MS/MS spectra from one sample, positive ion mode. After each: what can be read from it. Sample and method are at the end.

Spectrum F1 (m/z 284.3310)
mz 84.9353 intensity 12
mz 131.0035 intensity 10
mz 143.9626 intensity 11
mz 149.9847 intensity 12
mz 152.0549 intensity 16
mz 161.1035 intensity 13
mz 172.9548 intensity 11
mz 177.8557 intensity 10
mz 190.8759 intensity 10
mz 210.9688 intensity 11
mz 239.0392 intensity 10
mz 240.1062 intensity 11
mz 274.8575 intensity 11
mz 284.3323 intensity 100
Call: Tentative composition C19H42N+. This scan alone may not settle the call. Much of the strong signal is not assigned to this ion. Eluted at 370 s.

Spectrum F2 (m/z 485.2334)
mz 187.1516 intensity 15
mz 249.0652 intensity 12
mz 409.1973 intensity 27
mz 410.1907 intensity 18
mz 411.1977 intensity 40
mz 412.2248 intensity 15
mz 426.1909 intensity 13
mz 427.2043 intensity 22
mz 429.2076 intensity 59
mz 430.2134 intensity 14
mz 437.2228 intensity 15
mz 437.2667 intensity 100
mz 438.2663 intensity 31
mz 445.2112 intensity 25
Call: Tentative composition C26H35FNaO6+. This scan alone may not settle the call. Much of the strong signal is not assigned to this ion. Eluted at 360 s.

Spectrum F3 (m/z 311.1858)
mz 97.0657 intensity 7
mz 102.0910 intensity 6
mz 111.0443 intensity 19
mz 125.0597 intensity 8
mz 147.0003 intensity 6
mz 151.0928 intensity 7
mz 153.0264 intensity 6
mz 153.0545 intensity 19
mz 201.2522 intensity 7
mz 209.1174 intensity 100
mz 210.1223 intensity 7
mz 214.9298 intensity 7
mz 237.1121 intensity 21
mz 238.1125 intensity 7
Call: Tentative composition C17H27O5+. (p = 0.54). Eluted at 309 s.
Assigned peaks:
- 97.0657 C6H9O+
- 111.0443 C6H7O2+
- 125.0597 C7H9O2+
- 153.0545 C8H9O3+
- 209.1174 C12H17O3+
- 237.1121 C13H17O4+

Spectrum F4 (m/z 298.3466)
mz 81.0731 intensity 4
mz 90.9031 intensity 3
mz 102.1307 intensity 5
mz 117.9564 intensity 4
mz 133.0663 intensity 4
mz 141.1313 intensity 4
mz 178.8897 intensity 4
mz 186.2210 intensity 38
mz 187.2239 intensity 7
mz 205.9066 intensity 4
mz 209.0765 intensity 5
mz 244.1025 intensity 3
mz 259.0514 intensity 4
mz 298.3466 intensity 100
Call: Tentative composition C20H44N+. Class: Organonitrogen compounds. (p = 0.89). Eluted at 349 s.
Assigned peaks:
- 186.2210 C12H28N+
- 298.3466 precursor

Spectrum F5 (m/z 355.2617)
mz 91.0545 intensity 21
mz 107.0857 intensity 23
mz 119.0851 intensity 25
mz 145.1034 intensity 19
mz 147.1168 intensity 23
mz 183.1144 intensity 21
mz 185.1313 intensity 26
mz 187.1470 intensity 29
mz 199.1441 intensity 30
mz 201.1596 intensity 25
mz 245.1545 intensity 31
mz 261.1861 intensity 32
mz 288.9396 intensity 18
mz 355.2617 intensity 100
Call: Tentative composition C24H35O2+. Eluted at 290 s.

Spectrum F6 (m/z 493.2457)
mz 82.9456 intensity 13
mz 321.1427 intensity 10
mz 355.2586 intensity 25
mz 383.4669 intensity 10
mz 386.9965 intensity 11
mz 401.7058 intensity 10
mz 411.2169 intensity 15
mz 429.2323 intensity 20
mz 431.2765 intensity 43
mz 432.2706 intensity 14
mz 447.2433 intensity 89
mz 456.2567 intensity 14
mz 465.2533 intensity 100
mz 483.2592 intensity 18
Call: Tentative composition C27H33N4O5+. This scan alone may not settle the call. Eluted at 296 s.

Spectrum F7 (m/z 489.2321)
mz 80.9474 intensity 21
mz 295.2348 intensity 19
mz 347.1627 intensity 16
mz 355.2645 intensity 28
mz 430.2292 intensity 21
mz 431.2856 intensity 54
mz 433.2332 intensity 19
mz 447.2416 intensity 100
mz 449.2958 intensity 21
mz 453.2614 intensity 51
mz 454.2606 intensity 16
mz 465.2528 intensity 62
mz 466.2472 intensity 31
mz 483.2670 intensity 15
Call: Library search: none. No formula scored well. Eluted at 298 s.

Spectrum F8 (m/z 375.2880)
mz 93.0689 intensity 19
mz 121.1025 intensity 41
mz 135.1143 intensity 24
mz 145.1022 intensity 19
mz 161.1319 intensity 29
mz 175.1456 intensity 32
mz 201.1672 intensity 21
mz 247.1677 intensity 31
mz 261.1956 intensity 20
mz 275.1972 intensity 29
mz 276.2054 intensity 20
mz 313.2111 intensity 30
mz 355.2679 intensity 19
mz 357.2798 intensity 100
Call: Composition C24H39O3+; not identified further. Much of the strong signal is not assigned to this ion. Eluted at 349 s.

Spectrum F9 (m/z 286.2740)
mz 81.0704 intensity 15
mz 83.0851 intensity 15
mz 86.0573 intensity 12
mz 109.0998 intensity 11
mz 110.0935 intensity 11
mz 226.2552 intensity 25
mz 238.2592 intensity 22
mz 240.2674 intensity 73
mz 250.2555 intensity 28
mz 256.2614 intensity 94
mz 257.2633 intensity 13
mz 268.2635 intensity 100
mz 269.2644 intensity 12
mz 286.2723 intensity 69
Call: Composition C17H36NO2+; not identified further. This scan alone may not settle the call. Eluted at 322 s.

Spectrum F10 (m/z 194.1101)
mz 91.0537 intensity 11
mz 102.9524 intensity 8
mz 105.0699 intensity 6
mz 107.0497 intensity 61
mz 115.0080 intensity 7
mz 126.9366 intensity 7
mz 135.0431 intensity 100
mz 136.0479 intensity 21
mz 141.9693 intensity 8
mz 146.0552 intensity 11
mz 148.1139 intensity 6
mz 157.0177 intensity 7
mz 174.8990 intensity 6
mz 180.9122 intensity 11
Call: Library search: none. No formula scored well. Eluted at 352 s.

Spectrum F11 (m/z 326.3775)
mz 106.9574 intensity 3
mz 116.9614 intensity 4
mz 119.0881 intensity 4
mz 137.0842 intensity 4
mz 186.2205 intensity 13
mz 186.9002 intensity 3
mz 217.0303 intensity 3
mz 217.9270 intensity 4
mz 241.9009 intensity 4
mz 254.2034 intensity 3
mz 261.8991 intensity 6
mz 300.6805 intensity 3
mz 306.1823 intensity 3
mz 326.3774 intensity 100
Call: Tentatively Didecyl-dimethylammonium, CCCCCCCCCC[N+](C)(C)CCCCCCCCCC or a related isomer (C22H48N, [M]+). Eluted at 379 s.

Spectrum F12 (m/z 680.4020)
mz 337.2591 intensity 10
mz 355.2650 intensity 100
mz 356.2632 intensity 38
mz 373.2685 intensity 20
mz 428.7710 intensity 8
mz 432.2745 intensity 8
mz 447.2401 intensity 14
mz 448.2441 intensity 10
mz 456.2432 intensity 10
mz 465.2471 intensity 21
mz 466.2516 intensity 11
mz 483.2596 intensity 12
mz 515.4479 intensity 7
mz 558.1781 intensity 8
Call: Tentative composition C36H58NO11+. This scan alone may not settle the call. (p = 0.71). Eluted at 297 s.
Assigned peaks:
- 337.2591 C17H37O6+
- 355.2650 C24H35O2+
- 432.2745 C25H38NO5+
- 447.2401 C25H35O7+
- 456.2432 C19H38NO11+
- 465.2471 C25H37O8+
- 483.2596 C25H39O9+

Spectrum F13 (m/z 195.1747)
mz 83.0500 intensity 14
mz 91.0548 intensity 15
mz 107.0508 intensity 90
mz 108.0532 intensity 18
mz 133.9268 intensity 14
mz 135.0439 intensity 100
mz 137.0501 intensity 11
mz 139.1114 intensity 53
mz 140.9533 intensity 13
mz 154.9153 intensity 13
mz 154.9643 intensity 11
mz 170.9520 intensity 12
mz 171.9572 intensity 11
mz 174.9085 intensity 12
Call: Tentative composition C13H23O+. Much of the strong signal is not assigned to this ion. Eluted at 371 s.

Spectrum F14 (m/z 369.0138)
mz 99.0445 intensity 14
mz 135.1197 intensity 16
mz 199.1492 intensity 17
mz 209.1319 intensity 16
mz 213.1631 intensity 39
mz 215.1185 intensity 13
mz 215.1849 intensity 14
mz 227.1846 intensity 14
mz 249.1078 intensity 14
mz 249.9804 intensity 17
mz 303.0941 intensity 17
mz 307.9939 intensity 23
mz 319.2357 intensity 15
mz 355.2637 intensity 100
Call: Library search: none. No formula scored well. Small ions: 99.0445 C5H7O2+. Eluted at 300 s.

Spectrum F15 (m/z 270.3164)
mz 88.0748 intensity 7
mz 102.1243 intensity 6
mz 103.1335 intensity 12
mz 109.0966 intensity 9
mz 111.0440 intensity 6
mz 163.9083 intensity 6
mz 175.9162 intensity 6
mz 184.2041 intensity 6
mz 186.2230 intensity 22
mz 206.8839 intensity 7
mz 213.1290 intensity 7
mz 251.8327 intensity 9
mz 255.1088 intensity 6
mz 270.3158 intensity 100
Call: Tentative composition C18H40N+. Eluted at 370 s.

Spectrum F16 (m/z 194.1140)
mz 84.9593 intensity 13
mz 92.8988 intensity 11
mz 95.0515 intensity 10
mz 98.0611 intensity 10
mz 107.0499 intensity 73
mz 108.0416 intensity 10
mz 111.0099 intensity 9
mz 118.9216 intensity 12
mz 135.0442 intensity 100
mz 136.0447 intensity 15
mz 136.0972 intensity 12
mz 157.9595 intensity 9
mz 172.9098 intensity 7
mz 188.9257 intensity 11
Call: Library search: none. No formula scored well. Small ions: 136.0972 C5H14NO3+. Eluted at 285 s.

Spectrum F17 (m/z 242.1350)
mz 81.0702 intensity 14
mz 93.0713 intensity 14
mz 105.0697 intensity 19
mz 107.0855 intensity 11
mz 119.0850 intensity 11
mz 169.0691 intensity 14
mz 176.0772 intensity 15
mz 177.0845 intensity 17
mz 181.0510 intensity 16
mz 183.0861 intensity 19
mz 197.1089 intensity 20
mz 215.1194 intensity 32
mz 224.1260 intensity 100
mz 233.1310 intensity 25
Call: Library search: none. No formula scored well. Eluted at 295 s.

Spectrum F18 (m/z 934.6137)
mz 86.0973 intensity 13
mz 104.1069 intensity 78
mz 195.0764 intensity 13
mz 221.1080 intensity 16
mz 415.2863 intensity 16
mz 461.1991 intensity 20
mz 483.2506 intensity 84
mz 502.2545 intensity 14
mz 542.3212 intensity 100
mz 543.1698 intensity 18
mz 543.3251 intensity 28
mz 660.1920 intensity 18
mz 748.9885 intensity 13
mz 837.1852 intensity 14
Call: Tentative composition C50H90NNaO11P+. This ion alone may not settle the call. (p = 0.72). Eluted at 362 s.
Assigned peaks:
- 86.0973 C5H12N+
- 104.1069 C5H14NO+

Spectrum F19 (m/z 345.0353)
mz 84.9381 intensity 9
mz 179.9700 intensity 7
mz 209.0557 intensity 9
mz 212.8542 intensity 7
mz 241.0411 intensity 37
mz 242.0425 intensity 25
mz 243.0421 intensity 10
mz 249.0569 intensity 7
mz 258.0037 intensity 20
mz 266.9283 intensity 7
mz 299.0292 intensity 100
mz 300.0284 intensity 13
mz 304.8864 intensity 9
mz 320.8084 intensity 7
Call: Tentative composition C16H13N2O3S2+. This scan alone may not settle the call. (p = 0.76). Eluted at 288 s.
Assigned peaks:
- 258.0037 C13H8NOS2+
- 299.0292 C15H11N2OS2+
Candidates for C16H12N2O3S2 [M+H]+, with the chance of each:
- O=C(O)C1CSC(C2=NC3=CC(C=c4cc(O)ccc4=C3)S2)=N1: 11%
- O=C(O)C1CCc2sc3[nH]c(=S)n(-c4ccccc4)c(=O)c3c21: 6%
- not listed: 83%

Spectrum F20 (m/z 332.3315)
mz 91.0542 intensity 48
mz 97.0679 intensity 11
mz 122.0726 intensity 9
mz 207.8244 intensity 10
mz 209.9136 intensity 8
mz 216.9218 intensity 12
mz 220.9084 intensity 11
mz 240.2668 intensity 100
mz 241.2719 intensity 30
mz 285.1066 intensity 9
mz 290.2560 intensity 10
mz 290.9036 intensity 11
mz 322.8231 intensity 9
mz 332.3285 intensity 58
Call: Tentatively Benzyl-dimethyl-tetradecylammonium, CCCCCCCCCCCCCC[N+](C)(C)Cc1ccccc1 or a related isomer (C23H42N, [M]+). Class: Benzene and substituted derivatives. (p = 0.58). Eluted at 371 s.
Assigned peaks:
- 91.0542 C7H7+
- 240.2668 C16H34N+
- 332.3285 precursor
Candidates, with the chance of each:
- Benzyl-dimethyl-tetradecylammonium, CCCCCCCCCCCCCC[N+](C)(C)Cc1ccccc1 as [M]+: 58%
- N-benzylhexadecan-1-amine, CCCCCCCCCCCCCCCCNCc1ccccc1 as [M+H]+: 4%
- not listed: 38%

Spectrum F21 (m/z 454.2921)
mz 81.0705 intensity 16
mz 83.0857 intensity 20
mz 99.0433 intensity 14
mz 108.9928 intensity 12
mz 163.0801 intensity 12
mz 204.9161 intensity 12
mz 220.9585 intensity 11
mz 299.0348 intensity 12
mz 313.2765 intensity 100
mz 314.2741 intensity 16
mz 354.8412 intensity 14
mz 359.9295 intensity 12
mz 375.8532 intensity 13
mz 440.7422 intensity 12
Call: Tentative composition C21H45NO7P+. Eluted at 369 s.

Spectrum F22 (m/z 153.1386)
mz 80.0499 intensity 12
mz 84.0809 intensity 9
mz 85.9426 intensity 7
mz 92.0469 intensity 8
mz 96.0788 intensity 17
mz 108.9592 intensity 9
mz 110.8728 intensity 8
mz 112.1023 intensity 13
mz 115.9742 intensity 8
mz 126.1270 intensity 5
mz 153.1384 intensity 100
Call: Tentative composition C9H17N2+. Eluted at 345 s.

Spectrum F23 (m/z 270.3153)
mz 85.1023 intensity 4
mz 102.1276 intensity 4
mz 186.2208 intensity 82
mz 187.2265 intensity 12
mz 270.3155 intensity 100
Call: Composition C18H40N+; not identified further. Class: Organonitrogen compounds. This scan alone may not settle the call. (p = 0.91). Eluted at 313 s.
Assigned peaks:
- 102.1276 C6H16N+
- 186.2208 C12H28N+
- 270.3155 precursor

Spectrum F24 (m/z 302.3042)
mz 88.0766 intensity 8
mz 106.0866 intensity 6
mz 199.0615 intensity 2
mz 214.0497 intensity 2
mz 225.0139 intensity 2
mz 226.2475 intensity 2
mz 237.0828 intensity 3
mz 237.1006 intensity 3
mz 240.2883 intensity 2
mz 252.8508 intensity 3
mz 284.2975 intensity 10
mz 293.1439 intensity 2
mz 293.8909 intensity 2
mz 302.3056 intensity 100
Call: Tentative composition C18H40NO2+. Eluted at 306 s.

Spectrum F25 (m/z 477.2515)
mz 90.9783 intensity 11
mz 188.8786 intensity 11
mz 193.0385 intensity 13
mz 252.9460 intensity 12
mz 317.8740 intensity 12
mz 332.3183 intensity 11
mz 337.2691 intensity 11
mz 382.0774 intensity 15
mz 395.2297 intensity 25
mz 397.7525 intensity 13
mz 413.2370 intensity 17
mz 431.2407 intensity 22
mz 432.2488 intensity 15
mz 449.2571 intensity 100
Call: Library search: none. No formula scored well. Precursor loses CO to 449.2571, CH2O2 + H2O to 413.2370. Eluted at 350 s.

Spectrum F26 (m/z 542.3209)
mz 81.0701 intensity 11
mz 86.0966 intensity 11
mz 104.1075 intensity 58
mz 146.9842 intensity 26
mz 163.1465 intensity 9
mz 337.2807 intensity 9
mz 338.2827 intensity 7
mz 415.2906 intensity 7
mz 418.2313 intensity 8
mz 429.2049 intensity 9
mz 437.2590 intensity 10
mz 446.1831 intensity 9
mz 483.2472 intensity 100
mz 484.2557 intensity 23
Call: Tentatively the lipid LPC 18:2 (C26H50NO7P, [M+Na]+). (p = 0.60). Eluted at 362 s.
Assigned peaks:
- 81.0701 C6H9+
- 86.0966 C5H12N+
- 104.1075 C5H14NO+
- 146.9842 C4H4O4P+
- 418.2313 C18H38NNaO6P+
- 483.2472 C23H41NaO7P+

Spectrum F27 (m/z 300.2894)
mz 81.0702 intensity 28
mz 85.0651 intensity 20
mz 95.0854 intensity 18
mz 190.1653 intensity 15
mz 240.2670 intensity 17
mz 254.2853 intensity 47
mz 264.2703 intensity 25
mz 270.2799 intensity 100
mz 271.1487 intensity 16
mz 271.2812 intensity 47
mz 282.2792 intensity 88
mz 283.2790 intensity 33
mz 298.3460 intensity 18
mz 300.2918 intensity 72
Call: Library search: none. Candidate ion formulas, none certain: C18H38NO2+, score 0.84. The first would be C18H37NO2 as [M+H]+. Under C18H38NO2+: fragment formulas: 282.2792 C18H36NO+, 270.2799 C17H36NO+, 254.2853 C17H36N+, 240.2670 C16H34N+, 95.0854 C7H11+, 85.0651 C5H9O+, 81.0702 C6H9+. Precursor loses H2O to 282.2792, CH2O to 270.2799, C2H4O2 to 240.2670. Eluted at 341 s.

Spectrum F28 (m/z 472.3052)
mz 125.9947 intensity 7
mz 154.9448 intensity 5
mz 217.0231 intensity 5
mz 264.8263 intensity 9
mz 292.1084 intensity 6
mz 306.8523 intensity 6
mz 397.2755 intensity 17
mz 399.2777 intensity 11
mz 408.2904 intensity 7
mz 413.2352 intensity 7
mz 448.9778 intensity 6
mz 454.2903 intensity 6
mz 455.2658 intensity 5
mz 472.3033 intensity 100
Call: Composition C26H43NNaO5+; not identified further. This scan alone may not settle the call. Eluted at 306 s.

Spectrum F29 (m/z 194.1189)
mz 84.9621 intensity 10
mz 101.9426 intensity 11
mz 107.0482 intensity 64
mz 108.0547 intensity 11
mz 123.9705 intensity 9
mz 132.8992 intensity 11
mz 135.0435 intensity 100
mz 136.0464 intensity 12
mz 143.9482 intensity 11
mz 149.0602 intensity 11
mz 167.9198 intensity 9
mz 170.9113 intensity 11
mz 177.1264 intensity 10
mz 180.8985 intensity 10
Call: Composition C11H16NO2+; not identified further. This scan alone may not settle the call. (p = 0.96). Eluted at 346 s.
Assigned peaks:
- 107.0482 C7H7O+
- 135.0435 C8H7O2+
- 149.0602 C9H9O2+
Candidates, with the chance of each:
- (4-carboxyphenyl)methyl-trimethylazanium, C[N+](C)(C)Cc1ccc(C(=O)O)cc1 as [M]+: 13%
- 2-phenyl-2-(trimethylazaniumyl)acetate, C[N+](C)(C)C(C(=O)[O-])c1ccccc1 as [M+H]+: 3%
- C[N+](C)(C)CC(=O)c1ccc(O)cc1 as [M]+ (in silico): 3%
- not listed: 81%

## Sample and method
Sample origin: Parabacteroides goldsteinii
Instrument: maXis
Extract: methanol
Method: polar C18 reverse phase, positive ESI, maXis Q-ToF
Time: 72 h anaerobic incubation
Material: bacterial culture
Medium: fecal culture medium with bile salts
Strain: Parabacteroides goldsteinii CC87F
Title: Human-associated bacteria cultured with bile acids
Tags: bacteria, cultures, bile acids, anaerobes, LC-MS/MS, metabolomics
